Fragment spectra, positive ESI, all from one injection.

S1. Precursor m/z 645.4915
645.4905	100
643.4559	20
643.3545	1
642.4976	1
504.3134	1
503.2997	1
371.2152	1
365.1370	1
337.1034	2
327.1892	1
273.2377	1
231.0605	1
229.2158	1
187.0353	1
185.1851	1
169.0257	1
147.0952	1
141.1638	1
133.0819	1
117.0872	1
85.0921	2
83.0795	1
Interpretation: Best ion formula, uncertain: C34H70NaO9+. This ion alone may not settle the call. Elutes at 6.0 min.

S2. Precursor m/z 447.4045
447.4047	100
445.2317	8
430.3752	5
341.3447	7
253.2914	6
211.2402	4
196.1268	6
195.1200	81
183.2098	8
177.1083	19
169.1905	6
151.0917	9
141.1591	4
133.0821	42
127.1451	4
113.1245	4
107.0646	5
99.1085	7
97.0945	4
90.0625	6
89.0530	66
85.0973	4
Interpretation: Ion C26H55O5+, likely [M+H]+ of C26H54O5; structure open. Elutes at 6.1 min.

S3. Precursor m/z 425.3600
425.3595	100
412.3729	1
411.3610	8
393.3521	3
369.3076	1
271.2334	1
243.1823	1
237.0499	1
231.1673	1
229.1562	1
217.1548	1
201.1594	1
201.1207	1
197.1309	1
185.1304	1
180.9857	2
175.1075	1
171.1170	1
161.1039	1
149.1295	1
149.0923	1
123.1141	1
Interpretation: Best ion formula, uncertain: C24H50NaO4+. This ion alone may not settle the call. Elutes at 6.1 min.

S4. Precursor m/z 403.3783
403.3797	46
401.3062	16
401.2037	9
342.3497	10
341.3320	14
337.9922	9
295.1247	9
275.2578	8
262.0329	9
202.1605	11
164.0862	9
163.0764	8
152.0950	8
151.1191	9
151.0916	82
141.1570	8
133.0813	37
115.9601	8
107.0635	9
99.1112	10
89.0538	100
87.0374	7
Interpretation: Best ion formula, uncertain: C24H51O4+. This scan alone may not settle the call. Much of the strong signal is not assigned to this ion. Elutes at 6.1 min.

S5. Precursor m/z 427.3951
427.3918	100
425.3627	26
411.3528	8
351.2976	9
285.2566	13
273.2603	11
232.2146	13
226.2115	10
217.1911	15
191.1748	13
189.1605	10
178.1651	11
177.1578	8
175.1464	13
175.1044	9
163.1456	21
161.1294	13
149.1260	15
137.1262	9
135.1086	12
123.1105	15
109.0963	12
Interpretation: Ion formula C30H51O+; adduct and structure open. This scan alone may not settle the call. Much of the strong signal is not assigned to this ion. Elutes at 6.1 min.

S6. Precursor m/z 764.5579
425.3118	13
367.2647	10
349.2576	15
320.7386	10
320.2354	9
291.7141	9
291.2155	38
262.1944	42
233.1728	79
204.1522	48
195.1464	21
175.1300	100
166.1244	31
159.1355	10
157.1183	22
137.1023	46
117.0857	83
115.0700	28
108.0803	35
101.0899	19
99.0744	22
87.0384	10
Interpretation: Best ion formula, uncertain: C42H79NNaO9+. This ion alone may not settle the call. Much of the strong signal is not assigned to this ion. Elutes at 6.2 min.

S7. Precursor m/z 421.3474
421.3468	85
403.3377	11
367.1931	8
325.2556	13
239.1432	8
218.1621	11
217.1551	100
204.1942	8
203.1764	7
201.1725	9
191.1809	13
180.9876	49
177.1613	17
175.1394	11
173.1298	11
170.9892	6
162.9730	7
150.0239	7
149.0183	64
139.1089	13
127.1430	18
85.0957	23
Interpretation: Best ion formula, uncertain: C30H45O+. This scan alone may not settle the call. Much of the strong signal is not assigned to this ion. Elutes at 6.2 min.

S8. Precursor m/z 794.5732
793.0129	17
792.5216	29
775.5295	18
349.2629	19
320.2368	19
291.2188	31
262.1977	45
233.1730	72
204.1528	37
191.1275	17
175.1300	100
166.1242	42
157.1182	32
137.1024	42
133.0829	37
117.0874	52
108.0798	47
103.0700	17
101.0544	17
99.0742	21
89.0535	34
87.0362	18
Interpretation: Best ion formula, uncertain: C43H82NNaO8P+. This ion alone may not settle the call. Elutes at 6.2 min.

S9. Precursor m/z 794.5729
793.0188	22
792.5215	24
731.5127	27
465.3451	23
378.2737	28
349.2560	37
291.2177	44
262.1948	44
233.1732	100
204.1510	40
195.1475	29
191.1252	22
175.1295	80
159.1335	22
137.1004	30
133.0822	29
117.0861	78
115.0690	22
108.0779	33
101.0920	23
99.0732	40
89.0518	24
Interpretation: Best ion formula, uncertain: C43H82NNaO8P+. This ion alone may not settle the call. Elutes at 6.2 min.

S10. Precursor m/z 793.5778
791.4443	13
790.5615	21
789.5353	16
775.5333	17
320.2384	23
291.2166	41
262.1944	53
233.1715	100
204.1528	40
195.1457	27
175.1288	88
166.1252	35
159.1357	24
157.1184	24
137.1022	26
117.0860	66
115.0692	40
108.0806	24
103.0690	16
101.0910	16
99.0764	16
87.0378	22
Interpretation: Best ion formula, uncertain: C44H83NaO8P+. This ion alone may not settle the call. Much of the strong signal is not assigned to this ion. Elutes at 6.3 min.

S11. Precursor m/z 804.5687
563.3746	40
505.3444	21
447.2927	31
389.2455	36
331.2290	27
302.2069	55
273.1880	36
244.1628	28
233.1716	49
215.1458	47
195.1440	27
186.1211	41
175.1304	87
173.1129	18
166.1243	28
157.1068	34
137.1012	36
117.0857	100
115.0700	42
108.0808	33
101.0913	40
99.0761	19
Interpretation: Best ion formula, uncertain: C45H79N3O7P+. This ion alone may not settle the call. Elutes at 6.3 min.

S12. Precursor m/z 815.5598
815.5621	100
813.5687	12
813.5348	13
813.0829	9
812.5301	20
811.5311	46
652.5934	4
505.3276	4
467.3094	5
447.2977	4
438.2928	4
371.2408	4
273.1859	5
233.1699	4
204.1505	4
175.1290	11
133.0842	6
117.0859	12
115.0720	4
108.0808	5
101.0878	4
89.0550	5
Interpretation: Best ion formula, uncertain: C46H81NaO8P+. This ion alone may not settle the call. Elutes at 6.3 min.

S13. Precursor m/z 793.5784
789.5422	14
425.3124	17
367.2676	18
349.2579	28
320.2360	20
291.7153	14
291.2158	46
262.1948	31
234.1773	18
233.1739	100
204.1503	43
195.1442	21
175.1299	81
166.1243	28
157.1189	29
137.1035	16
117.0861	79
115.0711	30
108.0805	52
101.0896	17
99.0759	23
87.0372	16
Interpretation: Best ion formula, uncertain: C44H83NaO8P+. This ion alone may not settle the call. Much of the strong signal is not assigned to this ion. Elutes at 6.3 min.

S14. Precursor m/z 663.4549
663.4572	100	C42H64O4P+ precursor
661.4636	22
660.4843	9
659.9130	9
608.3996	26
607.3903	42	C38H56O4P+ (C4H8 lost)
552.3317	37
551.3276	27	C34H48O4P+
496.2721	18
495.2703	20
439.2039	18	C26H32O4P+
383.1363	8	C22H24O4P+
365.1398	11
357.2572	15
327.0741	15	C18H16O4P+
325.1965	10	C25H25+
313.2281	7
249.1686	8
147.1003	11
133.0822	12
117.0839	8
103.0654	8
Interpretation: Tentatively Tris(2,4-di-tert-butylphenyl)phosphate, CC(C)(C)c1ccc(OP(=O)(Oc2ccc(C(C)(C)C)cc2C(C)(C)C)Oc2ccc(C(C)(C)C)cc2C(C)(C)C)c(C(C)(C)C)c1 or a related isomer (C42H63O4P, [M+H]+). Elutes at 6.3 min.
Chance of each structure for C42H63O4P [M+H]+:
  Tris(2,4-di-tert-butylphenyl)phosphate, CC(C)(C)c1ccc(OP(=O)(Oc2ccc(C(C)(C)C)cc2C(C)(C)C)Oc2ccc(C(C)(C)C)cc2C(C)(C)C)c(C(C)(C)C)c1, p=0.44
  tris(2,6-ditert-butylphenyl) phosphate, CC(C)(C)c1cccc(C(C)(C)C)c1OP(=O)(Oc1c(C(C)(C)C)cccc1C(C)(C)C)Oc1c(C(C)(C)C)cccc1C(C)(C)C, p=0.06
  none of these, p=0.50

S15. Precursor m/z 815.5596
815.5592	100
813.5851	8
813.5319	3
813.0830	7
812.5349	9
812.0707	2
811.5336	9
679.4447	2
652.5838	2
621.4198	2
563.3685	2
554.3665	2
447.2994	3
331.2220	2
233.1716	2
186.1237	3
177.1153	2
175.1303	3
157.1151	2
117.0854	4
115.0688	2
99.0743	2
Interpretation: Best ion formula, uncertain: C46H81NaO8P+. This ion alone may not settle the call. Elutes at 6.3 min.

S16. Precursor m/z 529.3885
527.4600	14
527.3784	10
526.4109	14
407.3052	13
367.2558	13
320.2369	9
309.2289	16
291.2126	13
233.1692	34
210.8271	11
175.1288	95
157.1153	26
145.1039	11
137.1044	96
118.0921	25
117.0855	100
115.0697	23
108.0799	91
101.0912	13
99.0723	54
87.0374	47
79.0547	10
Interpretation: Best ion formula, uncertain: C33H53O5+. This ion alone may not settle the call. Much of the strong signal is not assigned to this ion. Elutes at 6.3 min.

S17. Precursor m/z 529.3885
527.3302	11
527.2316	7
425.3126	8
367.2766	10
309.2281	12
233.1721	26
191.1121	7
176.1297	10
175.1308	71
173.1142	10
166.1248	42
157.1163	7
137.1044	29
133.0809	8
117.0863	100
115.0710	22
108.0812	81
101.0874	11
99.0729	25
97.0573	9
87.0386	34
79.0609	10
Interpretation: Best ion formula, uncertain: C33H53O5+. This ion alone may not settle the call. Much of the strong signal is not assigned to this ion. Elutes at 6.3 min.

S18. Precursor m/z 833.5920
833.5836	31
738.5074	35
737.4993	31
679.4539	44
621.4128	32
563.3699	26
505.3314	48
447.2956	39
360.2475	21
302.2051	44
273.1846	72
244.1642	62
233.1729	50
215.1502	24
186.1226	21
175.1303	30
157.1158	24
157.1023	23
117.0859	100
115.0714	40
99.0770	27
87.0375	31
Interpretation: Best ion formula, uncertain: C48H83NO8P+. The selected precursor is its M+1 isotope peak. Elutes at 6.4 min.

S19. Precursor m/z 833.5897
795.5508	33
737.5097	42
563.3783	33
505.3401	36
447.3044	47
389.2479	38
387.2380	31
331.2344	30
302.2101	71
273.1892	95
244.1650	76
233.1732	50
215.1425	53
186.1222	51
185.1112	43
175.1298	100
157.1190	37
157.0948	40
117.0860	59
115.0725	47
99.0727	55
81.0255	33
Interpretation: Best ion formula, uncertain: C48H83NO8P+. The selected precursor is its M+1 isotope peak. Elutes at 6.4 min.

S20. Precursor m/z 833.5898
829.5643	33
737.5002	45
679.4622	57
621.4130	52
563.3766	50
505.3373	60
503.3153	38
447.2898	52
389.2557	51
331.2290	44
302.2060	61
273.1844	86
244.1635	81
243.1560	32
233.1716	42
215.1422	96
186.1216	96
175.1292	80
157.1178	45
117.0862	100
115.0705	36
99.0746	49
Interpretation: Best ion formula, uncertain: C48H83NO8P+. The selected precursor is its M+1 isotope peak. Elutes at 6.5 min.

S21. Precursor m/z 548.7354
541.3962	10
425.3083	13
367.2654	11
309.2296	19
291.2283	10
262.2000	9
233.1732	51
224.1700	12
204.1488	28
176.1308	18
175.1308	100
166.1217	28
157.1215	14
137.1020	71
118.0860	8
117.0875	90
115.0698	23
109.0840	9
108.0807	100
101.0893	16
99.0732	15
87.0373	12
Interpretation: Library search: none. No confident formula. Fragments with one fitting formula: 118.0860 C5H12NO2+, 108.0807 C7H10N+. Elutes at 6.5 min.

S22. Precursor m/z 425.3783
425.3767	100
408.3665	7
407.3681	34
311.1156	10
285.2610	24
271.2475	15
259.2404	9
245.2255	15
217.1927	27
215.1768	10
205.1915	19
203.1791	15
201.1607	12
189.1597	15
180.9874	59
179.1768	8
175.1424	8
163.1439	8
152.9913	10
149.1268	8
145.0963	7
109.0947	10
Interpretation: Best ion formula, uncertain: C30H49O+. Elutes at 6.5 min.

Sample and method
Organism: Homo sapiens
Acquired on: maXis
Sample metadata: clinical group: healthy; material: skin
Data set: DrugMetabolism
Repository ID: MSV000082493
